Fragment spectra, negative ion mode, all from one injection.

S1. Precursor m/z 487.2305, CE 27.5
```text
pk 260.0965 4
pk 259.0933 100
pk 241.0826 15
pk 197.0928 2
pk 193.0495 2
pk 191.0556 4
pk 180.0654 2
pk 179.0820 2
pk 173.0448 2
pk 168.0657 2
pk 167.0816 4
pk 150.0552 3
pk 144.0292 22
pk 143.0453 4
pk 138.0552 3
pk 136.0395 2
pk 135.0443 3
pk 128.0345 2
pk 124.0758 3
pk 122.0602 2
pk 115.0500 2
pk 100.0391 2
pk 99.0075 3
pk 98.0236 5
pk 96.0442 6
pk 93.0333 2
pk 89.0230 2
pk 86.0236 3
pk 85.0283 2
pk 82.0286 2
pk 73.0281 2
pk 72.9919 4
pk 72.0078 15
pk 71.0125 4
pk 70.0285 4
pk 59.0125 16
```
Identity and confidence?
No annotation.

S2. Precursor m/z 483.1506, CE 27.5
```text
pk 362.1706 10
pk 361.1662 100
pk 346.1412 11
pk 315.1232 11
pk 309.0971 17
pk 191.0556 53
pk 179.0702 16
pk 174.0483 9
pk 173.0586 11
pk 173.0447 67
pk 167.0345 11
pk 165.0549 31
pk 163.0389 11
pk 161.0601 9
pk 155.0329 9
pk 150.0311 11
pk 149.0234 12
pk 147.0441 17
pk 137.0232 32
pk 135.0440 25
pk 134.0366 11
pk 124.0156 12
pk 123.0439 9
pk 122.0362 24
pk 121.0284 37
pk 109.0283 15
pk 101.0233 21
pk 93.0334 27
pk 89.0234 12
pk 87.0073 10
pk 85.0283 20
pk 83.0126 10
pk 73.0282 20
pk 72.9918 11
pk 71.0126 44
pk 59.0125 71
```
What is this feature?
Low-mass fragments fit 150.0311 C6H4N3O2-, 122.0362 C5H4N3O-.

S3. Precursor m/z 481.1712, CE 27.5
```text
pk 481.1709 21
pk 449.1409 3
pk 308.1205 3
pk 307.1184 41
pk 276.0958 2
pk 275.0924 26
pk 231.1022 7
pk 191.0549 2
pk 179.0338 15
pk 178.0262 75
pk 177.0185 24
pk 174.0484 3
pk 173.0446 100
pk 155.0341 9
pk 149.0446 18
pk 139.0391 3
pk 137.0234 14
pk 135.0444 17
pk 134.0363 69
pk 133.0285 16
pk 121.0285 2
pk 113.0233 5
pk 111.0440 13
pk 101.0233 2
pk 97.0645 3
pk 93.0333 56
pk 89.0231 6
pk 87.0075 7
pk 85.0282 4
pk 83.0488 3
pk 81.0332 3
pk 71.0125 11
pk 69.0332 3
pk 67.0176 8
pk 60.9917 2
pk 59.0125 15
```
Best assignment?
Tentative composition C23H29O11-. This spectrum alone may not be enough to confirm it.

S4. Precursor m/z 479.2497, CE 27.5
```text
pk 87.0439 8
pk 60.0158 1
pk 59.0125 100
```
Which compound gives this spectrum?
Tentative composition C22H39O11-.

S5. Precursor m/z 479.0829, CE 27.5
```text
pk 479.0826 100 = C21H19O13- (precursor)
pk 347.1704 9
pk 329.1144 11
pk 317.0293 39
pk 316.0221 76 = C15H8O8-•
pk 300.0215 5
pk 299.0194 39
pk 288.0265 8
pk 287.0203 16
pk 273.0405 5 = C14H9O6-
pk 272.0316 13
pk 271.0247 42
pk 270.0172 13
pk 267.1128 4
pk 259.0244 5 = C13H7O6-
pk 255.0297 6
pk 243.0297 10 = C13H7O5-
pk 242.1178 10
pk 242.0209 6
pk 227.0348 7 = C13H7O4-
pk 215.0340 4
pk 198.1278 5
pk 191.0554 8 = C7H11O6-
pk 178.9976 12
pk 166.9976 4
pk 165.9900 5
pk 152.0111 7
pk 151.0025 11
pk 139.0027 7
pk 123.0075 4
pk 120.0808 5
pk 109.9998 4
pk 109.0284 5
pk 89.0232 5
pk 71.0126 5
pk 59.0125 10
```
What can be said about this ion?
Likely Myricetin-3-O-galactoside, O=c1c(OC2OC(CO)C(O)C(O)C2O)c(-c2cc(O)c(O)c(O)c2)oc2cc(O)cc(O)c12 or a close isomer (C21H20O13, [M-H]-). Likely class: Flavonoids. Confidence 0.82.

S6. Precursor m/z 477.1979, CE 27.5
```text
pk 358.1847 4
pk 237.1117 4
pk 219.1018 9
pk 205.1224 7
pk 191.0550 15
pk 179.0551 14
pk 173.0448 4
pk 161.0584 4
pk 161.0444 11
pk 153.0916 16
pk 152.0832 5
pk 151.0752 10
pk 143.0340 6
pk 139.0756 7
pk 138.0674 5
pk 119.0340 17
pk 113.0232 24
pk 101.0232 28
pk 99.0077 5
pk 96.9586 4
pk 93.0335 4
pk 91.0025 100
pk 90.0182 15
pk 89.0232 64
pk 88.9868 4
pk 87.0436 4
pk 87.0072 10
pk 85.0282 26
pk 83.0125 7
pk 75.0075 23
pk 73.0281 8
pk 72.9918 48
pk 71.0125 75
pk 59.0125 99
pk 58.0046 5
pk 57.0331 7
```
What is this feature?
Likely formula C21H34O12 ([M-H]-, ion C21H33O12-).

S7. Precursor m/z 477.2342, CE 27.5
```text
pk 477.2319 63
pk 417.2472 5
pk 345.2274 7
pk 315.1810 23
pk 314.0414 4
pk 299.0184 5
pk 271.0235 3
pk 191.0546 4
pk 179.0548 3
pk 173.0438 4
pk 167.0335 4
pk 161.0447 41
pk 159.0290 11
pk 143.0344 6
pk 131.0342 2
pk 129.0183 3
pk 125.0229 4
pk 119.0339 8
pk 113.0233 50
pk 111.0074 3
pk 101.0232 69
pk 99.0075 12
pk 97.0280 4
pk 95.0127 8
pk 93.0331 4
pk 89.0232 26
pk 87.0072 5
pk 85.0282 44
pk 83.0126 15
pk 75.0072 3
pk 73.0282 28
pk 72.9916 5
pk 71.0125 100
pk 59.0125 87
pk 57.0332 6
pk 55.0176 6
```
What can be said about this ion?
Tentative composition C22H37O11-. This spectrum alone may not be enough to confirm it.

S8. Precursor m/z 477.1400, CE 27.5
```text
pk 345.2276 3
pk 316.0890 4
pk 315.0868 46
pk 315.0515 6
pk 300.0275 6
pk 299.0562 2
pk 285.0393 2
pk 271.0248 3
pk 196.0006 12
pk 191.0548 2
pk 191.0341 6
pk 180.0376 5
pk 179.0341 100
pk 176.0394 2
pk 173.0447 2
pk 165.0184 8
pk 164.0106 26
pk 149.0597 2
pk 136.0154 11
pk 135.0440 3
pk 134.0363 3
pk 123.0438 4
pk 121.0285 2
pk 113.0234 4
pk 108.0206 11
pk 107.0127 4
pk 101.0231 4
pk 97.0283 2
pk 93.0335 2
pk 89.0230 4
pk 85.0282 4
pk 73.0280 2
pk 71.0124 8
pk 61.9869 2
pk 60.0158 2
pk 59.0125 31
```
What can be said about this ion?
Likely formula C23H26O11 ([M-H]-, ion C23H25O11-).

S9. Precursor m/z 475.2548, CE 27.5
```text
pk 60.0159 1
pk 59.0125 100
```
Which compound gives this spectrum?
Tentative composition C23H39O10-.

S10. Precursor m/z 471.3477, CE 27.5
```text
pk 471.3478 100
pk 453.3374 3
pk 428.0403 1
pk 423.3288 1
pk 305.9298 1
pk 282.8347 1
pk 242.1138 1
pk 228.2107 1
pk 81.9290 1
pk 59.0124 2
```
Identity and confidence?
Likely formula C30H48O4 ([M-H]-, ion C30H47O4-).

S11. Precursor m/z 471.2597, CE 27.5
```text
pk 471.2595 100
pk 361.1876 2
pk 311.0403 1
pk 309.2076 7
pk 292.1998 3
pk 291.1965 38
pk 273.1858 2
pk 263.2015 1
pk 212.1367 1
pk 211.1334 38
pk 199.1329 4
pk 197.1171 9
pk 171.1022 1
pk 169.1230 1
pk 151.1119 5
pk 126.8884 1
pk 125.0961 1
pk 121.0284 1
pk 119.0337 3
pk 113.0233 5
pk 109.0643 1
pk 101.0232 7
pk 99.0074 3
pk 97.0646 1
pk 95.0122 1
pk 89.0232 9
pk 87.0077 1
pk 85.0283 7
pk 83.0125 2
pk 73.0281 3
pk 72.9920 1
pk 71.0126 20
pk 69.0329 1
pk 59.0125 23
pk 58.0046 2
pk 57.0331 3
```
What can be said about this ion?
Mass differences fit C6H10O5 to 309.2076, C6H12O6 to 291.1965.

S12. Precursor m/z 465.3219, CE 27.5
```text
pk 465.3219 12 = C27H45O6- (precursor)
pk 422.3360 14
pk 421.3322 100 = C26H45O4- loss of CO2
pk 378.3470 3
pk 377.3423 25 = C25H45O2- loss of C2O4
pk 359.3305 1
pk 357.3179 1
pk 321.2788 5
pk 283.2647 4 = C18H35O2- loss of C9H10O4
pk 281.2486 2
pk 279.2711 1
pk 139.0388 1
pk 111.0806 2
pk 97.0647 4
pk 95.0489 4
pk 93.0331 2
pk 85.0646 16
pk 83.0490 4
pk 81.0332 2
pk 65.0383 2
pk 59.0125 2
```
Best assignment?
Tentative composition C27H45O6-. Confidence 0.88.

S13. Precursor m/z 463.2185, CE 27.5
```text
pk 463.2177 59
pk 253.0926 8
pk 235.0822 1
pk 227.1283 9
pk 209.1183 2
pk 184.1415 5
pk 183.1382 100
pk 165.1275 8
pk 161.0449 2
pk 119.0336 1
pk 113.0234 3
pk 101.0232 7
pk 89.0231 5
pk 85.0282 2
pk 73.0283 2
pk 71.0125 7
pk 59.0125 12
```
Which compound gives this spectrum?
Tentative composition C21H35O11-. This spectrum alone may not be enough to confirm it.

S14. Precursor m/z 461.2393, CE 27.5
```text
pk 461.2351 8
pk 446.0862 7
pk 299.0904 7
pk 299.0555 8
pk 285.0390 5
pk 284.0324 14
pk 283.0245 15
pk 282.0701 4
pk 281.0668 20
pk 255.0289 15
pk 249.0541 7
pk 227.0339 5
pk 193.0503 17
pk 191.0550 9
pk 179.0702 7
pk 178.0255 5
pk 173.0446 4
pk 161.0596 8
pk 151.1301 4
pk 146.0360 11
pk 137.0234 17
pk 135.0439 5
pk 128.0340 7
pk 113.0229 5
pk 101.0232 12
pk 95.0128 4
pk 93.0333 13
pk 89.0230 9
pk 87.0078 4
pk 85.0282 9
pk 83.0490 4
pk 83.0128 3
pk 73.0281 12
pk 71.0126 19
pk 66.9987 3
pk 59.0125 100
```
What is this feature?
Tentative composition C22H37O10-.

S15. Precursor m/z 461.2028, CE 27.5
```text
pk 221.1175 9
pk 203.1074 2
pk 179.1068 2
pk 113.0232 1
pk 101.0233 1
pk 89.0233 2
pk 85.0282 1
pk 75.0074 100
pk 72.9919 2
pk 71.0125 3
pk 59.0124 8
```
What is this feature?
Composition C21H33O11-; not identified further.

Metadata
Study organism: Hemerocallis fulva
Instrument: Q Exactive
Project: Reference metabolome of Hemerocallis fulva, several tissues, redundant spectra removed
